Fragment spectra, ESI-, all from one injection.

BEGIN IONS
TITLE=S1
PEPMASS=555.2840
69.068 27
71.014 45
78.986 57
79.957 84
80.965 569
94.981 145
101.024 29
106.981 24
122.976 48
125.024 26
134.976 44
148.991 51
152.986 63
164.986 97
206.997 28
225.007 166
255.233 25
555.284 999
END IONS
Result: Tentatively the lipid SQMG 16:0 (C25H48O11S, [M-H]-). Estimated probability 0.62. CE 27.5.
Peak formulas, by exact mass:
- 71.014 C3H3O2-
- 78.986 CH3O2S-
- 80.965 HO3S-
- 94.981 CH3O3S-
- 101.024 C4H5O3-
- 106.981 C2H3O3S-
- 122.976 C2H3O4S-
- 125.024 C6H5O3-
- 134.976 C3H3O4S-
- 148.991 C4H5O4S-
- 152.986 C3H5O5S-
- 164.986 C4H5O5S-
- 206.997 C6H7O6S-
- 225.007 C6H9O7S-
- 255.233 C16H31O2-
- 555.284 C25H47O11S- (precursor)

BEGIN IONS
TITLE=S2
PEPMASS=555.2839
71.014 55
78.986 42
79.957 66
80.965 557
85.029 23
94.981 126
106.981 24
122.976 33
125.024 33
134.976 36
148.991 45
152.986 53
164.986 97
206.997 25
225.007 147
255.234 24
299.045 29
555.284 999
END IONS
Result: Tentatively the lipid SQMG 16:0 (C25H48O11S, [M-H]-). Estimated probability 0.62. CE 27.5.
Peak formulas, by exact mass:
- 71.014 C3H3O2-
- 78.986 CH3O2S-
- 80.965 HO3S-
- 85.029 C4H5O2-
- 94.981 CH3O3S-
- 106.981 C2H3O3S-
- 122.976 C2H3O4S-
- 125.024 C6H5O3-
- 134.976 C3H3O4S-
- 148.991 C4H5O4S-
- 152.986 C3H5O5S-
- 164.986 C4H5O5S-
- 206.997 C6H7O6S-
- 225.007 C6H9O7S-
- 255.234 C16H31O2-
- 299.045 C9H15O9S-
- 555.284 C25H47O11S- (precursor)

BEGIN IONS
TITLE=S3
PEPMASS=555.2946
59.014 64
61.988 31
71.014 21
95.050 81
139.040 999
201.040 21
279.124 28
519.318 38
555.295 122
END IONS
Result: Low-mass fragments fit 139.040 C7H7O3-, 95.050 C6H7O-, 59.014 C2H3O2-. No confident formula. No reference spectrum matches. CE 27.5.

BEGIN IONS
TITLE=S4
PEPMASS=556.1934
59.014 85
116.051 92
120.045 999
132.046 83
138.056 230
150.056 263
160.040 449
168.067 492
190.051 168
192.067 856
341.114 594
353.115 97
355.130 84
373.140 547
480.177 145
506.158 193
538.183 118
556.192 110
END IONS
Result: Precursor loses H2O to 538.183. Candidate ion formulas, none certain: C27H30N3O10- (score 0.70, explains 100%). If right, neutral C27H31N3O10, [M-H]-. Assuming C27H30N3O10-: main product ions: 538.183 C27H28N3O9-, 506.158 C26H24N3O8-, 480.177 C25H26N3O7-, 373.140 C19H21N2O6-, 355.130 C19H19N2O5-, 353.115 C19H17N2O5-, 341.114 C18H17N2O5-, 192.067 C10H10NO3-, 190.051 C10H8NO3-, 168.067 C8H10NO3-, 160.040 C9H6NO2-, 150.056 C8H8NO2-, 138.056 C7H8NO2-, 132.046 C8H6NO-, 120.045 C7H6NO-, 116.051 C8H6N-, 59.014 C2H3O2-. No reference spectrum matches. CE 27.5.

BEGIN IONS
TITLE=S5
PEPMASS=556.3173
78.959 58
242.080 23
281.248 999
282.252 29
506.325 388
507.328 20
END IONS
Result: Tentatively the lipid LPC 18:1 (C26H52NO7P, [M+Cl]-). Estimated probability 0.57. CE 27.5.
Peak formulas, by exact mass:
- 281.248 C18H33O2-

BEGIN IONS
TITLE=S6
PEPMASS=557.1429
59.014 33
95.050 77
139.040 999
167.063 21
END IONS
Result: Low-mass fragments fit 139.040 C7H7O3-, 95.050 C6H7O-. No confident formula. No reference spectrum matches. CE 27.5.

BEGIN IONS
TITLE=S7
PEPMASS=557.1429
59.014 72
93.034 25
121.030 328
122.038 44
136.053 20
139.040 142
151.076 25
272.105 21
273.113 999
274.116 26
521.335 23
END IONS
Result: Tentative composition C25H30ClO12-. Estimated probability 0.74. CE 27.5.
Peak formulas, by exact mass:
- 59.014 C2H3O2-
- 121.030 C7H5O2-
- 139.040 C7H7O3-
- 273.113 C16H17O4-

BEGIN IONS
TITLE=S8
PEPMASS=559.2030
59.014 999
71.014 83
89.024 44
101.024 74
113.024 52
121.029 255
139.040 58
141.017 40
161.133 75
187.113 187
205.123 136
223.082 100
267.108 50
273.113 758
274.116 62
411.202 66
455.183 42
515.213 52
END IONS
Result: Tentative composition C25H35O14-. Estimated probability 0.86. CE 27.5.
Peak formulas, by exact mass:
- 59.014 C2H3O2-
- 71.014 C3H3O2-
- 89.024 C3H5O3-
- 101.024 C4H5O3-
- 113.024 C5H5O3-
- 121.029 C7H5O2-
- 139.040 C7H7O3-
- 161.133 C12H17-
- 187.113 C13H15O-
- 205.123 C13H17O2-
- 223.082 C8H15O7-
- 267.108 C10H19O8-
- 273.113 C16H17O4-
- 411.202 C21H31O8-
- 515.213 C24H35O12- (loss of CO2)

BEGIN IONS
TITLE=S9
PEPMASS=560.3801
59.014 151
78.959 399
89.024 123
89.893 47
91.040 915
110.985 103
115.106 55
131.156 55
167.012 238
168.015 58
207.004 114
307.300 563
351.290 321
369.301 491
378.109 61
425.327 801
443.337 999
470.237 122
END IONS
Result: Low-mass fragments fit 91.040 C3H7O3-, 89.024 C3H5O3-, 59.014 C2H3O2-. No confident formula. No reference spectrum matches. CE 27.5.

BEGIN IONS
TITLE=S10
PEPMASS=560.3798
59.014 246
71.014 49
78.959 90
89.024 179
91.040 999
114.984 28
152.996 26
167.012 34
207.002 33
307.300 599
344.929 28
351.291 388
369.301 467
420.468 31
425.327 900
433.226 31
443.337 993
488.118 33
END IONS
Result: Candidate ion formulas, none certain: C29H54NO9- (score 0.86, explains 79%). Assuming C29H54NO9-: peaks explained: 443.337 C25H47O6-, 425.327 C25H45O5-, 369.301 C22H41O4-, 351.291 C22H39O3-, 307.300 C21H39O-, 91.040 C3H7O3-, 89.024 C3H5O3-, 71.014 C3H3O2-, 59.014 C2H3O2-. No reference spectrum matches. CE 27.5.

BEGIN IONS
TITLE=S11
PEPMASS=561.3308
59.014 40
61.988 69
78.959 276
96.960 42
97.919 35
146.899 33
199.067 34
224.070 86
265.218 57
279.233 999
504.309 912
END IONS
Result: Tentative composition C27H50N2O8P-. Estimated probability 0.50. CE 27.5.
Structure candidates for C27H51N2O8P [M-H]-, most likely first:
- CCCCCC=CCC=CCCCCCCCC(=O)OCC(COP(=O)(O)OCCN(C)C)OC(=O)NC (in silico) 13%
- none of these 87%
Peak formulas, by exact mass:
- 59.014 C2H3O2-
- 78.959 O3P-
- 224.070 C7H15NO5P-
- 265.218 C17H29O2-
- 279.233 C18H31O2-
- 504.309 C25H47NO7P- (loss of C2H3NO)

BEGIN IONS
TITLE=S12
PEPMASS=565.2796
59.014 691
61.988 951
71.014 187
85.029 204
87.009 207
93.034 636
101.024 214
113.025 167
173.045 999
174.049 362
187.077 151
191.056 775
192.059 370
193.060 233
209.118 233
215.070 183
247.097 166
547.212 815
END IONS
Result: Low-mass fragments fit 113.025 C5H5O3-, 101.024 C4H5O3-, 93.034 C6H5O-, 87.009 C3H3O3-, 85.029 C4H5O2-, 71.014 C3H3O2-, 59.014 C2H3O2-. No confident formula. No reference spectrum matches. CE 27.5.

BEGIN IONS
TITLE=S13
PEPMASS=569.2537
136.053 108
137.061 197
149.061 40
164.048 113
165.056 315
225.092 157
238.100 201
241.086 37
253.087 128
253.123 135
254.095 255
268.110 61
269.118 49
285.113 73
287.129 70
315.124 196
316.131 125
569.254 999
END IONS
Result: Candidate ion formulas, none certain: C35H37O7- (score 0.69, explains 97%). If right, neutral C35H38O7, [M-H]-. Assuming C35H37O7-: main product ions: 315.124 C18H19O5-, 287.129 C17H19O4-, 285.113 C17H17O4-, 269.118 C17H17O3-, 253.123 C17H17O2-, 253.087 C16H13O3-, 225.092 C15H13O2-, 165.056 C9H9O3-, 149.061 C9H9O2-, 137.061 C8H9O2-. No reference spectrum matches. CE 27.5.

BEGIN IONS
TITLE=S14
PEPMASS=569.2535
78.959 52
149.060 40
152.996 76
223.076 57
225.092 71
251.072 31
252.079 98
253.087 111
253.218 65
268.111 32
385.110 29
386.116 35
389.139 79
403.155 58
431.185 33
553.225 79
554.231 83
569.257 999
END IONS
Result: Ion C35H37O7-, likely [M-H]- of C35H38O7; structure open. Estimated probability 0.75. CE 27.5.
Peak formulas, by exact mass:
- 149.060 C9H9O2-
- 223.076 C15H11O2-
- 225.092 C15H13O2-
- 251.072 C16H11O3-
- 252.079 C16H12O3-•
- 253.087 C16H13O3-
- 268.111 C17H16O3-•
- 385.110 C24H17O5-
- 386.116 C24H18O5-•
- 389.139 C24H21O5-
- 403.155 C25H23O5-
- 431.185 C27H27O5-
- 553.225 C34H33O7- (loss of CH4)
- 554.231 C34H34O7-•
- 569.257 C35H37O7- (precursor)

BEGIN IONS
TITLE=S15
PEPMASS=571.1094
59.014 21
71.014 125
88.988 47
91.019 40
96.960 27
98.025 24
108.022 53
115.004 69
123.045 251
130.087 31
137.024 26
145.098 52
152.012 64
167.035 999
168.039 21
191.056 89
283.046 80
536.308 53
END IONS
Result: Tentative composition C27H23O14-. Estimated probability 0.58. CE 27.5.
Peak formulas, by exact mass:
- 71.014 C3H3O2-
- 88.988 C2HO4-
- 115.004 C4H3O4-
- 123.045 C7H7O2-
- 167.035 C8H7O4-
- 191.056 C7H11O6-
- 283.046 C12H11O8-

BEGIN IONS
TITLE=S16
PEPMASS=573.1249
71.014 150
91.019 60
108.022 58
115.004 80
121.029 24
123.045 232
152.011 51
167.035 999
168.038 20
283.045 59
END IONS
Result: Tentative composition C27H25O14-. Estimated probability 0.81. CE 27.5.
Peak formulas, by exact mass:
- 71.014 C3H3O2-
- 115.004 C4H3O4-
- 123.045 C7H7O2-
- 167.035 C8H7O4-

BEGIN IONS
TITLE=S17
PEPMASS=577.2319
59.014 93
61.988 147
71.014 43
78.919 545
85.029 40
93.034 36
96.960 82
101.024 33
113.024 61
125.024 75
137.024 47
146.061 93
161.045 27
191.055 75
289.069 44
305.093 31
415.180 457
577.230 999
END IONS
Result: Precursor loses C6H10O5 to 415.180. Low-mass fragments fit 113.024 C5H5O3-, 101.024 C4H5O3-, 93.034 C6H5O-, 85.029 C4H5O2-, 71.014 C3H3O2-, 59.014 C2H3O2-. No confident formula. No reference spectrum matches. CE 27.5.

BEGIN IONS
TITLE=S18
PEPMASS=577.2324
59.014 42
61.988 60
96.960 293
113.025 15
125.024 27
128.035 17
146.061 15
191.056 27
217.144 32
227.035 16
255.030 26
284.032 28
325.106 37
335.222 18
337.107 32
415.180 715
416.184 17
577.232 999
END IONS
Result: Ion C26H41O12S-, likely [M-H]- of C26H42O12S; structure open. Estimated probability 0.84. CE 27.5.
Peak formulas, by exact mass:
- 59.014 C2H3O2-
- 96.960 HO4S-
- 217.144 C11H21O4-
- 415.180 C20H31O7S-
- 577.232 C26H41O12S- (precursor)

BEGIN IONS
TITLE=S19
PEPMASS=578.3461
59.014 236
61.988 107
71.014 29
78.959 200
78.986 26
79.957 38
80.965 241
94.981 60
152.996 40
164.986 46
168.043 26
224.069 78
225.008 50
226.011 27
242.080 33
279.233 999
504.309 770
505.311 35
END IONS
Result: Tentative composition C28H53NO9P-. Estimated probability 0.90. CE 27.5.
Peak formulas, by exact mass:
- 59.014 C2H3O2-
- 78.959 O3P-
- 152.996 C3H6O5P-
- 224.069 C7H15NO5P-
- 279.233 C18H31O2-
- 504.309 C25H47NO7P- (loss of C3H6O2)

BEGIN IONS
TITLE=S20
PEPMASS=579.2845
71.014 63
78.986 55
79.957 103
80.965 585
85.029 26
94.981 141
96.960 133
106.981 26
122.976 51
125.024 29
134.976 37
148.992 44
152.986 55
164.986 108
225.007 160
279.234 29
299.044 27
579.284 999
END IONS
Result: Probably SQMG 18:2, C27H48O11S, as [M-H]-. Estimated probability 0.85. CE 27.5.
Peak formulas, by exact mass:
- 71.014 C3H3O2-
- 78.986 CH3O2S-
- 80.965 HO3S-
- 85.029 C4H5O2-
- 94.981 CH3O3S-
- 96.960 HO4S-
- 106.981 C2H3O3S-
- 122.976 C2H3O4S-
- 125.024 C6H5O3-
- 134.976 C3H3O4S-
- 148.992 C4H5O4S-
- 152.986 C3H5O5S-
- 164.986 C4H5O5S-
- 225.007 C6H9O7S-
- 299.044 C9H15O9S-
- 579.284 C27H47O11S- (precursor)

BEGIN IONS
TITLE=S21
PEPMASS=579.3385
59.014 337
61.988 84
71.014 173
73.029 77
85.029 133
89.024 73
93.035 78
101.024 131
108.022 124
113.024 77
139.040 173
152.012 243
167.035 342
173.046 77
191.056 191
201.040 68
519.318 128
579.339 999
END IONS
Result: Tentative composition C28H51O12-. Estimated probability 0.78. CE 27.5.
Peak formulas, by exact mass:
- 59.014 C2H3O2-
- 71.014 C3H3O2-
- 73.029 C3H5O2-
- 85.029 C4H5O2-
- 89.024 C3H5O3-
- 93.035 C6H5O-
- 101.024 C4H5O3-
- 108.022 C6H4O2-•
- 113.024 C5H5O3-
- 139.040 C7H7O3-
- 152.012 C7H4O4-•
- 167.035 C8H7O4-
- 173.046 C7H9O5-
- 191.056 C7H11O6-
- 201.040 C8H9O6-
- 519.318 C26H47O10- (loss of C2H4O2)
- 579.339 C28H51O12- (precursor)

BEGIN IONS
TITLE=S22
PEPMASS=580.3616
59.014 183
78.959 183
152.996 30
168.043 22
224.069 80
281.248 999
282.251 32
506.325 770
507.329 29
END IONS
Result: Tentatively the lipid LPC 18:1 (C26H52NO7P, [M+CH3COO]-). Estimated probability 0.58. CE 27.5.
Peak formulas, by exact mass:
- 59.014 C2H3O2-
- 78.959 O3P-
- 224.069 C7H15NO5P-
- 281.248 C18H33O2-
- 506.325 C25H49NO7P- (loss of C3H6O2)

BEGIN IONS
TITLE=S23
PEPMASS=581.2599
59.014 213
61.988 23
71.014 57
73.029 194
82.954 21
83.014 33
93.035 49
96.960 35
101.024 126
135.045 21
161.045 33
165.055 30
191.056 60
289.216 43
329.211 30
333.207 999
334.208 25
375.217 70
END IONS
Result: Tentative composition C29H41O12-. Estimated probability 0.66. CE 27.5.
Peak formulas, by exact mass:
- 59.014 C2H3O2-
- 71.014 C3H3O2-
- 73.029 C3H5O2-
- 93.035 C6H5O-
- 101.024 C4H5O3-
- 191.056 C7H11O6-
- 289.216 C19H29O2-
- 333.207 C20H29O4-
- 375.217 C22H31O5-

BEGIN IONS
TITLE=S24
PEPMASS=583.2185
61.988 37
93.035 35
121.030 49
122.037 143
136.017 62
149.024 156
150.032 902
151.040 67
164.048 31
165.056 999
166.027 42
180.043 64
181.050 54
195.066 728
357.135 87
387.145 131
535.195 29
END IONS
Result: Ion C31H35O11-, likely [M-H]- of C31H36O11; structure open. Estimated probability 0.99. CE 27.5.
Structure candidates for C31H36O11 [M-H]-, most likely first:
- Hedyotol C, COc1cc(C(O)C(CO)Oc2c(OC)cc(C3OCC4C(c5ccc(O)c(OC)c5)OCC34)cc2OC)ccc1O 8%
- Ficusesquilignan A, COc1cc(C(O)C(CO)Oc2ccc(C3OCC4C(c5cc(OC)c(O)c(OC)c5)OCC34)cc2OC)ccc1O 4%
- none of these 88%
Peak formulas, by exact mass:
- 121.030 C7H5O2-
- 122.037 C7H6O2-•
- 149.024 C8H5O3-
- 150.032 C8H6O3-•
- 151.040 C8H7O3-
- 165.056 C9H9O3-
- 181.050 C9H9O4-
- 195.066 C10H11O4-
- 357.135 C20H21O6-
- 387.145 C21H23O7-

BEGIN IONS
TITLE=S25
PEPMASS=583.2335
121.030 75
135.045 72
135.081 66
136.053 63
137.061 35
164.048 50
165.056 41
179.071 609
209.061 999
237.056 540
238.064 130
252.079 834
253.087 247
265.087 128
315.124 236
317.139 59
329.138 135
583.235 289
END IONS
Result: Tentative composition C35H35O8-. Estimated probability 0.58. CE 27.5.
Peak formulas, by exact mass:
- 121.030 C7H5O2-
- 135.045 C8H7O2-
- 135.081 C9H11O-
- 165.056 C9H9O3-
- 179.071 C10H11O3-
- 209.061 C14H9O2-
- 237.056 C15H9O3-
- 238.064 C15H10O3-•
- 252.079 C16H12O3-•
- 253.087 C16H13O3-
- 265.087 C17H13O3-
- 315.124 C18H19O5-
- 317.139 C18H21O5-
- 329.138 C19H21O5-
- 583.235 C35H35O8- (precursor)

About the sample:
Study organism: Stemona japonica
Instrument: Q Exactive
Project: Reference metabolome of Stemona japonica, several tissues, redundant spectra removed
